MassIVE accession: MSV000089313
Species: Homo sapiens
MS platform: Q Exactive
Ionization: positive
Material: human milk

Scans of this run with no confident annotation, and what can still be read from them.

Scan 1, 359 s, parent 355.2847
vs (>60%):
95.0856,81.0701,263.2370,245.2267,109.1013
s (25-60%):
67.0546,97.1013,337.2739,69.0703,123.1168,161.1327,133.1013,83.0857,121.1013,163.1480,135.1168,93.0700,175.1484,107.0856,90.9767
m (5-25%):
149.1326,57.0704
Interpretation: Likely formula C21H38O4 ([M+H]+, ion C21H39O4+). Estimated probability 0.96.
Fragment ions: m/z 57.0704 C4H9+ | m/z 67.0546 C5H7+ | m/z 69.0703 C5H9+ | m/z 81.0701 C6H9+ | m/z 83.0857 C6H11+ | m/z 93.0700 C7H9+ | m/z 95.0856 C7H11+ | m/z 97.1013 C7H13+ | m/z 107.0856 C8H11+ | m/z 109.1013 C8H13+ | m/z 121.1013 C9H13+ | m/z 123.1168 C9H15+ | m/z 133.1013 C10H13+ | m/z 135.1168 C10H15+ | m/z 149.1326 C11H17+ | m/z 161.1327 C12H17+ | m/z 163.1480 C12H19+ | m/z 175.1484 C13H19+ | m/z 245.2267 C18H29+ | m/z 263.2370 C18H31O+ | m/z 337.2739 C21H37O3+

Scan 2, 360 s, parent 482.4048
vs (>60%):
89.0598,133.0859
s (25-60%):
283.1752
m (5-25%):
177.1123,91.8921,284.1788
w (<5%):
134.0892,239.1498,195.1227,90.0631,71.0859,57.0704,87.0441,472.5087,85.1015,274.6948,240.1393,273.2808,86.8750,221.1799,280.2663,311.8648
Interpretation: Likely formula C25H52O7 ([M+NH4]+, ion C25H56NO7+). Likely class: Organooxygen compounds. Estimated probability 0.87.
Fragment ions: m/z 283.1752 C12H27O7+
Possible structures for C25H52O7 [M+NH4]+ (probability): CCCCCCCCCCCCCOCCOCCOCCOCCOCCOCCO, p=0.27 | CCCCCCCCCCCC(C)OCCOCCOCCOCCOCCOCCO (in silico), p=0.08 | other, p=0.65

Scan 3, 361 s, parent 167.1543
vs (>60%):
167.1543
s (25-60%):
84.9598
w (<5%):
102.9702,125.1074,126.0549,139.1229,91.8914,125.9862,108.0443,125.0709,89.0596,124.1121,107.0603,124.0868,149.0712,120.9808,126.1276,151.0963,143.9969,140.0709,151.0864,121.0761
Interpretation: Tentative composition C10H19N2+. May be an in-source fragment.

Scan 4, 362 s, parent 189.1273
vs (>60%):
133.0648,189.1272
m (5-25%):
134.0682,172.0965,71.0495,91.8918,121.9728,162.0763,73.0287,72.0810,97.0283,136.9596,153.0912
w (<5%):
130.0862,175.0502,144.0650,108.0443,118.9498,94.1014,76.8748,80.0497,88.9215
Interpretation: Tentative composition C13H17O+. Estimated probability 0.79.
Fragment ions: m/z 71.0495 C4H7O+ | m/z 133.0648 C9H9O+ | m/z 189.1272 C13H17O+ precursor

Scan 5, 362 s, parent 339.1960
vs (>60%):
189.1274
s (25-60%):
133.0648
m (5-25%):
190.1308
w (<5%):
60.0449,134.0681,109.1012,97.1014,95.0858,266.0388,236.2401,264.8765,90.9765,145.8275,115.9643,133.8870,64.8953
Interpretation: Tentative composition C22H27O3+. Estimated probability 0.66.
Fragment ions: m/z 133.0648 C9H9O+ | m/z 189.1274 C13H17O+

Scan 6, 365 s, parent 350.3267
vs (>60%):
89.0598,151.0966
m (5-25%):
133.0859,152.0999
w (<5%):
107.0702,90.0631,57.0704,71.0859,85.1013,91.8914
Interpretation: [M+NH4]+ of C19H40O4; a weak lead is 2-[2-(2-tridecoxyethoxy)ethoxy]ethanol, CCCCCCCCCCCCCOCCOCCOCCO or something close to it. Likely class: Organooxygen compounds. Estimated probability 0.50.
Fragment ions: m/z 107.0702 C4H11O3+ | m/z 151.0966 C6H15O4+
Possible structures for C19H40O4 [M+NH4]+ (probability): 2-[2-(2-tridecoxyethoxy)ethoxy]ethanol, CCCCCCCCCCCCCOCCOCCOCCO, p=0.50 | 2-[2-(2-tridecan-2-yloxyethoxy)ethoxy]ethanol, CCCCCCCCCCCC(C)OCCOCCOCCO, p=0.09 | other, p=0.41

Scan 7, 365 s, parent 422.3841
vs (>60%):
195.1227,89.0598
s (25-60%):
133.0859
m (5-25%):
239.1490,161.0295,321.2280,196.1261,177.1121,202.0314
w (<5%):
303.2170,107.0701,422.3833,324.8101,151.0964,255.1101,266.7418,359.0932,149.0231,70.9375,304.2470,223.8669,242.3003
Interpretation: Likely formula C23H48O5 ([M+NH4]+, ion C23H52NO5+). Estimated probability 0.90.
Fragment ions: m/z 107.0701 C4H11O3+ | m/z 151.0964 C6H15O4+ | m/z 195.1227 C8H19O5+ | m/z 422.3833 C23H52NO5+ precursor
Possible structures for C23H48O5 [M+NH4]+ (probability): 2-[2-[2-(2-pentadecoxyethoxy)ethoxy]ethoxy]ethanol, CCCCCCCCCCCCCCCOCCOCCOCCOCCO, p=0.48 | other, p=0.52

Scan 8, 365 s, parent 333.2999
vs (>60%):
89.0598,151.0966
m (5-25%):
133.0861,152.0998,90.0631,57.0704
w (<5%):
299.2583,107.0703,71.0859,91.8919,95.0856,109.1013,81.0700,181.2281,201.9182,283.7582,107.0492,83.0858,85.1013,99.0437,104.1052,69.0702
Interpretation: [M+H]+ of C19H40O4; a weak lead is 2-[2-(2-tridecoxyethoxy)ethoxy]ethanol, CCCCCCCCCCCCCOCCOCCOCCO or something close to it. Likely class: Organooxygen compounds. Estimated probability 0.69.
Fragment ions: m/z 57.0704 C4H9+ | m/z 151.0966 C6H15O4+
Possible structures for C19H40O4 [M+H]+ (probability): 2-[2-(2-tridecoxyethoxy)ethoxy]ethanol, CCCCCCCCCCCCCOCCOCCOCCO, p=0.69 | other, p=0.31

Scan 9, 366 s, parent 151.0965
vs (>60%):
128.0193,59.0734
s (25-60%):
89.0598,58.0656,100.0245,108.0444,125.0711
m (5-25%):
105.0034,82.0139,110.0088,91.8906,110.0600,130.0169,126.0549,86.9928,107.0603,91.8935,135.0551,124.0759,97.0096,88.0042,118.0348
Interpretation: Tentative composition C6H15O4+. Much of the strong signal is not assigned to this ion.

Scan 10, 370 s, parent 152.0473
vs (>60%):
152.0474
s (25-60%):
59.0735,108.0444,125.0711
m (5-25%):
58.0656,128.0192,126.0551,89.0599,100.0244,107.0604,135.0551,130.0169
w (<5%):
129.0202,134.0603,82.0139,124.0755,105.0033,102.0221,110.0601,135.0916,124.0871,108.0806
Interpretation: The ion is C6H11KNO+. Another ion of the same compound would help confirm this.

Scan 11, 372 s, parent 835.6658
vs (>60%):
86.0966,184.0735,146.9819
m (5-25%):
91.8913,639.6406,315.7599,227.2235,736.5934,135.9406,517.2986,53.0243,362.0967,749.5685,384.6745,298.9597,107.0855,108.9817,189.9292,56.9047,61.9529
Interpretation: Tentative composition C47H93N2NaO6P+. Estimated probability 0.65.
Fragment ions: m/z 86.0966 C5H12N+ | m/z 107.0855 C8H11+ | m/z 146.9819 C2H5NaO4P+

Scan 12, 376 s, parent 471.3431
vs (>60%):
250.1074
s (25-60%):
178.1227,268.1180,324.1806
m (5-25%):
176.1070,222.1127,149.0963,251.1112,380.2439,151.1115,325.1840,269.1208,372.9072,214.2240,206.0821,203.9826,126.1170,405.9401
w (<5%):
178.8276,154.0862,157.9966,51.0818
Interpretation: Formula candidates: C25H47N2O6+, score 0.18. Low-mass fragments fit 151.1115 C10H15O+, 149.0963 C10H13O+.

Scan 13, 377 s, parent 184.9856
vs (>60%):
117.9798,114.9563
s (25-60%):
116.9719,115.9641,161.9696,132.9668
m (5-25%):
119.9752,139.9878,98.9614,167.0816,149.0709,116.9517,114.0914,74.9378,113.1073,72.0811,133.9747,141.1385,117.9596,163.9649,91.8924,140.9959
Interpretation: Reads as inorganic or metal-containing ion. This scan alone may not settle the call. Estimated probability 0.78.

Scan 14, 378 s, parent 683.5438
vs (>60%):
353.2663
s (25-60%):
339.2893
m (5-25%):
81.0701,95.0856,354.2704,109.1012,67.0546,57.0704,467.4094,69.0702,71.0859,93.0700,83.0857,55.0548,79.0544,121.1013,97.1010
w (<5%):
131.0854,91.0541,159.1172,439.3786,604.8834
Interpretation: The ion is C38H76NaO8+. This scan alone may not settle the call. Estimated probability 0.97.
Fragment ions: m/z 55.0548 C4H7+ | m/z 57.0704 C4H9+ | m/z 67.0546 C5H7+ | m/z 69.0702 C5H9+ | m/z 71.0859 C5H11+ | m/z 79.0544 C6H7+ | m/z 81.0701 C6H9+ | m/z 83.0857 C6H11+ | m/z 91.0541 C7H7+ | m/z 93.0700 C7H9+ | m/z 95.0856 C7H11+ | m/z 97.1010 C7H13+ | m/z 109.1012 C8H13+ | m/z 121.1013 C9H13+ | m/z 131.0854 C10H11+ | m/z 159.1172 C12H15+ | m/z 339.2893 C21H39O3+ | m/z 353.2663 C19H38NaO4+ | m/z 439.3786 C27H51O4+ | m/z 467.4094 C29H55O4+

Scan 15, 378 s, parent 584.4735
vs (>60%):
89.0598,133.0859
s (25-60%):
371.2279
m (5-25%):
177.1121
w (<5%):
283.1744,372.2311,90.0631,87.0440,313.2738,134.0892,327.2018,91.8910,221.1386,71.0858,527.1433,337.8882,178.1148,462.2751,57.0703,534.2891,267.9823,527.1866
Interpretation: [M+NH4]+ of C30H62O9; a weak lead is CCCCCCCCCCCCCCOCCOCCOCCOCCOCCOCCOCCOCCO or something close to it. Likely class: Organooxygen compounds. Estimated probability 0.59.
Fragment ions: m/z 89.0598 C4H9O2+ | m/z 133.0859 C6H13O3+ | m/z 177.1121 C8H17O4+ | m/z 283.1744 C12H27O7+ | m/z 371.2279 C16H35O9+
Possible structures for C30H62O9 [M+NH4]+ (probability): CCCCCCCCCCCCCCOCCOCCOCCOCCOCCOCCOCCOCCO, p=0.59 | other, p=0.41
